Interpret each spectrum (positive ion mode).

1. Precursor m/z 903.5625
503.246 (96), 537.252 (127), 538.259 (257, C34H36NO5+), 539.262 (82), 565.247 (216), 566.250 (90), 607.257 (100), 625.267 (290, C35H37N4O7+), 626.271 (91), 903.564 (999, C55H75N4O7+ (precursor))
Assignment: [M+H]+ of C55H74N4O7; a weak lead is C=Cc1c(C)c2cc3nc(c4c5nc(cc6[nH]c(cc1[nH]2)c(C)c6CC)C(C)=C5C(=O)OC4(O)C(=O)OC)C(CCC(=O)OCC=C(C)CCCC(C)CCCC(C)CCCC(C)C)C3C or something close to it. This scan alone may not settle the call. tR 1230 s.
Chance of each structure for C55H74N4O7 [M+H]+: C=Cc1c(C)c2cc3nc(c4c5nc(cc6[nH]c(cc1[nH]2)c(C)c6CC)C(C)=C5C(=O)OC4(O)C(=O)OC)C(CCC(=O)OCC=C(C)CCCC(C)CCCC(C)CCCC(C)C)C3C 0.57 | none of these 0.43

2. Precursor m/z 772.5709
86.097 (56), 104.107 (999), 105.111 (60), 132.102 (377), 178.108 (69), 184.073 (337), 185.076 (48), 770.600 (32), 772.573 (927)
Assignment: By mass alone: 132.102 C6H14NO2+, 104.107 C5H14NO+, 86.097 C5H12N+. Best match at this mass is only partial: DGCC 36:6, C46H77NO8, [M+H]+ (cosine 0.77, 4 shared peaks). tR 1234 s.

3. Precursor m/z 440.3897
81.070 (139, C6H9+), 93.070 (59, C7H9+), 95.086 (95, C7H11+), 107.086 (72, C8H11+), 121.101 (47, C9H13+), 440.389 (999, C30H50NO+ (precursor))
Assignment: Best ion formula, uncertain: C30H50NO+. tR 1240 s.

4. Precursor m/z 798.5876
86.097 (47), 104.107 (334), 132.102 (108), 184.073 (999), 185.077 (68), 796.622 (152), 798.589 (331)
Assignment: By mass alone: 132.102 C6H14NO2+, 104.107 C5H14NO+. tR 1241 s.

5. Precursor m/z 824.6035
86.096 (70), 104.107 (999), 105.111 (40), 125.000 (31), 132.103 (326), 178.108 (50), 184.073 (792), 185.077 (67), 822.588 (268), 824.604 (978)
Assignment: By mass alone: 132.103 C6H14NO2+, 104.107 C5H14NO+, 86.096 C5H12N+. tR 1247 s.

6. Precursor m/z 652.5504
81.070 (93, C6H9+), 85.029 (639, C4H5O2+), 95.086 (249, C7H11+), 109.102 (202, C8H13+), 123.117 (75, C9H15+), 144.102 (122, C7H14NO2+), 165.164 (271, C12H21+), 189.164 (119, C14H21+), 207.174 (350, C14H23O+), 652.551 (999, C39H74NO6+ (precursor))
Assignment: Ion C39H74NO6+, likely [M]+ of C39H74NO6; structure open. This scan alone may not settle the call. tR 1248 s.

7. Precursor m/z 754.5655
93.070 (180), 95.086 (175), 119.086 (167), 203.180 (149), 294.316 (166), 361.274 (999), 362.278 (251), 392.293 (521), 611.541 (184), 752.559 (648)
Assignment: Best ion formula, uncertain: C43H79NO7P+. Class: Glycerophospholipids. The selected precursor is its M+2 isotope peak. tR 1249 s.

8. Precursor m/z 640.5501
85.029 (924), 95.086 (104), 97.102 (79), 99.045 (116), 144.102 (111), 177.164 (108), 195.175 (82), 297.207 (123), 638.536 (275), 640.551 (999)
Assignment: Candidate ion formulas, none certain: C38H74NO6+ (81% of fragment height). If C38H74NO6+: fragment formulas: 297.207 C17H29O4+, 195.175 C13H23O+, 177.164 C13H21+, 99.045 C5H7O2+, 97.102 C7H13+, 95.086 C7H11+, 85.029 C4H5O2+. tR 1251 s.

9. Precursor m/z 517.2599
461.272 (27, C31H33N4+), 462.274 (11), 488.222 (159, C31H28N4O2+•), 489.226 (55), 489.264 (41, C32H33N4O+), 490.231 (11), 499.251 (10, C33H31N4O+), 502.237 (37, C32H30N4O2+•), 503.242 (9), 517.261 (999, C33H33N4O2+ (precursor))
Assignment: Best ion formula, uncertain: C33H33N4O2+. tR 1253 s.
Chance of each structure for C33H32N4O2 [M+H]+: C=Cc1c(C)c2cc3nc4c5c6[nH]c(cc7nc(cc1[nH]2)C(C)=C7CC)c(C)c6C(=O)C5=C(O)CCC4C3C 0.44 | none of these 0.56

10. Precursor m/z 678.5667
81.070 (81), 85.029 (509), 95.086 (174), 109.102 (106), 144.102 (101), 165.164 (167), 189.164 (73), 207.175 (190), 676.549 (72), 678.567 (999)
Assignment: Candidate ion formulas, none certain: C41H76NO6+ (86% of fragment height). If C41H76NO6+: assigned ions: 207.175 C14H23O+, 189.164 C14H21+, 165.164 C12H21+, 109.102 C8H13+, 95.086 C7H11+, 85.029 C4H5O2+, 81.070 C6H9+. tR 1254 s.

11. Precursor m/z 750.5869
86.097 (40, C5H12N+), 104.107 (999, C5H14NO+), 105.111 (62), 132.102 (346, C6H14NO2+), 133.104 (43), 178.108 (70, C7H16NO4+), 361.275 (124, C23H37O3+), 392.294 (70, C27H38NO+), 748.573 (319), 750.588 (505, C44H80NO8+ (precursor))
Assignment: Ion C44H80NO8+, likely [M+H]+ of C44H79NO8; structure open. tR 1259 s.

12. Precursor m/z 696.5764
85.029 (249, C4H5O2+), 95.086 (151, C7H11+), 104.108 (99), 109.101 (107, C8H13+), 121.102 (117, C9H13+), 135.117 (110, C10H15+), 144.102 (114), 191.180 (129, C14H23+), 694.564 (368), 696.577 (999, C41H78NO7+ (precursor))
Assignment: Best ion formula, uncertain: C41H78NO7+. tR 1260 s.

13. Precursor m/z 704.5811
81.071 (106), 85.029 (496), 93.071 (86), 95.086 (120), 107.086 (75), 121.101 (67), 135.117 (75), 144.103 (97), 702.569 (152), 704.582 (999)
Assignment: By mass alone: 135.117 C10H15+, 121.101 C9H13+, 107.086 C8H11+, 95.086 C7H11+, 85.029 C4H5O2+, 81.071 C6H9+. tR 1261 s.

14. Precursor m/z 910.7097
86.097 (21, C5H12N+), 104.107 (497, C5H14NO+), 132.102 (174, C6H14NO2+), 178.108 (24, C7H16NO4+), 910.714 (999, C56H96NO8+ (precursor))
Assignment: Best ion formula, uncertain: C56H96NO8+. tR 1265 s.

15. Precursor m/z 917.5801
503.247 (59, C37H31N2+), 521.255 (45), 552.275 (91, C35H38NO5+), 565.249 (116), 579.262 (309), 580.266 (148), 607.254 (101, C35H35N4O6+), 639.282 (275, C36H39N4O7+), 640.287 (115), 917.580 (999, C56H77N4O7+ (precursor))
Assignment: Best ion formula, uncertain: C56H77N4O7+. tR 1268 s.
Chance of each structure for C56H76N4O7 [M+H]+: C=Cc1c(C)c2cc3nc(c4c5nc(cc6[nH]c(cc1[nH]2)c(C)c6CC)C(C)=C5C(=O)OC4(OC)C(=O)OC)C(CCC(=O)OCC=C(C)CCCC(C)CCCC(C)CCCC(C)C)C3C 0.50 | none of these 0.50

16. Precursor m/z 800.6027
86.097 (30, C5H12N+), 104.107 (514, C5H14NO+), 105.111 (36), 132.102 (215, C6H14NO2+), 178.108 (42, C7H16NO4+), 472.364 (25, C26H50NO6+), 544.364 (21, C32H50NO6+), 800.606 (999, C48H82NO8+ (precursor))
Assignment: Best ion formula, uncertain: C48H82NO8+. tR 1270 s.

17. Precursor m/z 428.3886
81.071 (135, C6H9+), 93.071 (48, C7H9+), 95.086 (60, C7H11+), 97.101 (52, C7H13+), 107.086 (35, C8H11+), 109.102 (38, C8H13+), 165.091 (147), 428.390 (999, C29H50NO+ (precursor))
Assignment: The ion is C29H50NO+. This scan alone may not settle the call. tR 1296 s.

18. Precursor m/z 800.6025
86.097 (39, C5H12N+), 104.107 (792, C5H14NO+), 105.111 (47), 132.102 (311, C6H14NO2+), 178.107 (58, C7H16NO4+), 184.073 (65), 472.364 (32, C26H50NO6+), 800.605 (999, C48H82NO8+ (precursor))
Assignment: Best ion formula, uncertain: C48H82NO8+. tR 1297 s.

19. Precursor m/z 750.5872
86.097 (44, C5H12N+), 95.086 (40, C7H11+), 104.107 (999, C5H14NO+), 105.111 (52), 132.102 (320, C6H14NO2+), 133.103 (40), 178.108 (70, C7H16NO4+), 361.274 (151, C23H37O3+), 392.293 (89), 750.588 (778, C44H80NO8+ (precursor))
Assignment: Ion C44H80NO8+, likely [M+H]+ of C44H79NO8; structure open. Class: Glycerolipids. tR 1302 s.

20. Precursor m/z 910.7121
86.097 (17), 104.107 (463, C5H14NO+), 105.111 (27), 132.102 (166, C6H14NO2+), 178.108 (33, C7H16NO4+), 629.242 (17), 910.714 (999, C56H96NO8+ (precursor))
Assignment: Best ion formula, uncertain: C56H96NO8+. tR 1308 s.

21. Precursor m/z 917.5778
503.246 (99, C32H31N4O2+), 551.268 (161), 552.274 (225, C35H38NO5+), 565.246 (156, C33H33N4O5+), 579.262 (364, C34H35N4O5+), 580.267 (181), 607.257 (211, C35H35N4O6+), 639.283 (285, C36H39N4O7+), 640.288 (111), 917.580 (999, C56H77N4O7+ (precursor))
Assignment: [M+H]+ of C56H76N4O7; a weak lead is C=Cc1c(C)c2cc3nc(c4c5nc(cc6[nH]c(cc1[nH]2)c(C)c6CC)C(C)=C5C(=O)OC4(OC)C(=O)OC)C(CCC(=O)OCC=C(C)CCCC(C)CCCC(C)CCCC(C)C)C3C or something close to it. This scan alone may not settle the call. tR 1311 s.
Chance of each structure for C56H76N4O7 [M+H]+: C=Cc1c(C)c2cc3nc(c4c5nc(cc6[nH]c(cc1[nH]2)c(C)c6CC)C(C)=C5C(=O)OC4(OC)C(=O)OC)C(CCC(=O)OCC=C(C)CCCC(C)CCCC(C)CCCC(C)C)C3C 0.59 | none of these 0.41

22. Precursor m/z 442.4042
81.070 (144, C6H9+), 109.101 (52, C8H13+), 442.405 (999, C30H52NO+ (precursor))
Assignment: Best ion formula, uncertain: C30H52NO+. tR 1316 s.

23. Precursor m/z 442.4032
81.070 (146, C6H9+), 93.070 (68, C7H9+), 95.086 (68, C7H11+), 97.102 (57, C7H13+), 107.086 (51, C8H11+), 111.117 (39, C8H15+), 149.133 (54, C11H17+), 442.404 (999, C30H52NO+ (precursor))
Assignment: Best ion formula, uncertain: C30H52NO+. This scan alone may not settle the call. tR 1318 s.

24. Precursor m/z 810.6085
86.096 (51, C5H12N+), 184.074 (999), 185.077 (53), 196.074 (45, C6H15NO4P+), 276.270 (70, C19H34N+), 535.273 (76), 794.655 (49), 808.589 (66), 810.615 (147, C45H85N3O7P+ (precursor))
Assignment: A weak lead: SM 40:6;O3, C45H81N2O7P, [M+NH4]+. This scan alone may not settle the call. tR 1326 s.

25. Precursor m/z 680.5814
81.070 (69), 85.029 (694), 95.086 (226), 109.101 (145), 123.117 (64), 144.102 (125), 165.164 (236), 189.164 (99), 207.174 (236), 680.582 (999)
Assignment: Candidate ion formulas, none certain: C41H78NO6+ (88% of fragment height). If C41H78NO6+: fragment formulas: 207.174 C14H23O+, 189.164 C14H21+, 165.164 C12H21+, 123.117 C9H15+, 109.101 C8H13+, 95.086 C7H11+, 85.029 C4H5O2+, 81.070 C6H9+. tR 1337 s.

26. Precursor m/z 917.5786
503.245 (132), 551.267 (194, C33H35N4O4+), 552.274 (280, C35H38NO5+), 565.246 (220, C33H33N4O5+), 579.261 (465, C34H35N4O5+), 580.266 (218), 607.256 (279, C35H35N4O6+), 639.283 (377, C36H39N4O7+), 640.287 (153), 917.579 (999, C56H77N4O7+ (precursor))
Assignment: Ion C56H77N4O7+, likely [M+H]+ of C56H76N4O7; structure open. Class: Tetrapyrroles and derivatives. This scan alone may not settle the call. tR 1340 s.
Chance of each structure for C56H76N4O7 [M+H]+: C=Cc1c(C)c2cc3nc(c4c5nc(cc6[nH]c(cc1[nH]2)c(C)c6CC)C(C)=C5C(=O)OC4(OC)C(=O)OC)C(CCC(=O)OCC=C(C)CCCC(C)CCCC(C)CCCC(C)C)C3C 0.29 | C=Cc1c2[nH]c(c1C)C=C1N=C(C(=C(O)C(=O)OC)C3=NC(=CC4=NC(=C2)C(C)=C4CC)C(C)=C3C(=O)OC)C(CCC(=O)OCC=C(C)CCCC(C)CCCC(C)CCCC(C)C)C1C 0.20 | none of these 0.51

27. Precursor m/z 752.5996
95.086 (74, C7H11+), 104.107 (999, C5H14NO+), 119.086 (61, C9H11+), 132.102 (318, C6H14NO2+), 133.103 (66), 178.108 (69, C7H16NO4+), 294.316 (76, C20H40N+), 361.274 (253, C23H37O3+), 392.293 (143, C24H40O4+•), 752.604 (698, C44H82NO8+ (precursor))
Assignment: Best ion formula, uncertain: C44H82NO8+. tR 1350 s.

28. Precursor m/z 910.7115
104.107 (539, C5H14NO+), 105.110 (30), 132.103 (158, C6H14NO2+), 178.107 (29, C7H16NO4+), 247.168 (24), 910.714 (999, C56H96NO8+ (precursor))
Assignment: Best ion formula, uncertain: C56H96NO8+. tR 1356 s.

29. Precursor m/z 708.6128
81.070 (56, C6H9+), 83.086 (46, C6H11+), 85.029 (825, C4H5O2+), 95.086 (94, C7H11+), 97.101 (48, C7H13+), 123.117 (46, C9H15+), 144.102 (122), 236.151 (47), 706.598 (223), 708.613 (999, C43H82NO6+ (precursor))
Assignment: Best ion formula, uncertain: C43H82NO6+. This spectrum alone may not be enough to confirm it. tR 1363 s.

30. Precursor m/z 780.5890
98.097 (164, C6H12N+), 104.107 (96, C5H14NO+), 118.087 (34), 132.101 (39), 184.074 (512), 196.074 (999, C6H15NO4P+), 197.077 (62), 778.620 (78), 780.591 (180, C45H83NO7P+ (precursor))
Assignment: Best ion formula, uncertain: C45H83NO7P+. tR 1366 s.

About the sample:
Source: Orbicella faveolata
Acquired on: impact II
Preparation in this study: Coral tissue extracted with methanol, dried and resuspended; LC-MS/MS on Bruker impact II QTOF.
Time: Winter
Health: healthy (SCTLD absent)
Setting: ECA
Treatment: amoxicillin and epoxy
Material: coral tissue extract
Title: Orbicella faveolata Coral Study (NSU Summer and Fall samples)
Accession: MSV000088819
